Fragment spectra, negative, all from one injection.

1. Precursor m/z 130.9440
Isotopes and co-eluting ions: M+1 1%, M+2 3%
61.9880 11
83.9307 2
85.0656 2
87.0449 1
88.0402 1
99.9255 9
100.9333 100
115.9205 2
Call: Reads as inorganic or metal-containing ion. Retention time: 5.8 min. Energy setting: 35.

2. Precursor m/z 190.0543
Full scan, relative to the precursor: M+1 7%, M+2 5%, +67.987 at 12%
57.9618 15
58.9587 31
65.9886 11
84.0451 55 C4H6NO-
98.0608 26 C5H8NO- (C2H4O2S lost)
100.9333 30
101.9514 35
102.9485 48
112.0402 16 C5H6NO2- (C2H6OS lost)
116.9284 11
142.0506 57 C6H8NO3- (CH4S lost)
146.8982 14
148.0434 100 C5H10NO2S- (C2H2O lost)
148.8606 11
190.0543 16 C7H12NO3S- precursor
Call: Likely N-acetyl-dl-methionine, CSCCC(NC(C)=O)C(=O)O (C7H13NO3S, [M-H]-). Likely class: Carboxylic acids and derivatives. Retention time: 5.8 min. Energy setting: 35.
Possible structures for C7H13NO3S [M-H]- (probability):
  N-acetyl-dl-methionine, CSCCC(NC(C)=O)C(=O)O (83%)
  4-acetamido-4-methylsulfanylbutanoic acid, CSC(CCC(=O)O)NC(C)=O (3%)
  other (14%)

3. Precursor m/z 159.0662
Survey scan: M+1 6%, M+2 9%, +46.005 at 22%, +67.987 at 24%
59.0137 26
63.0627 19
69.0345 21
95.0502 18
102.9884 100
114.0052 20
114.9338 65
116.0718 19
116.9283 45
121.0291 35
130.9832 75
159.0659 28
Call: Composition C7H11O4-; not identified further. This scan alone may not settle the call. Some main peaks are unassigned, so the spectrum may be mixed. Retention time: 5.7 min. Energy setting: 35.

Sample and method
Source: Homo sapiens
Acquired on: Thermo Fusion Tribrid Orbitrap
Study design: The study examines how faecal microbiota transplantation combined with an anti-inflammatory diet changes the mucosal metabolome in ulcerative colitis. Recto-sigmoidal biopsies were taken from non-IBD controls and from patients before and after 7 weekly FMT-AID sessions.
Run details: clinical group: ulcerative colitis; treatment: before FMT-AID; material: colon biopsy; chromatography: Reversed phase; ACQUITY UPLC CSH C18 (100 x 1 mm, 1.7 um); factor: Pre-FMT
Study: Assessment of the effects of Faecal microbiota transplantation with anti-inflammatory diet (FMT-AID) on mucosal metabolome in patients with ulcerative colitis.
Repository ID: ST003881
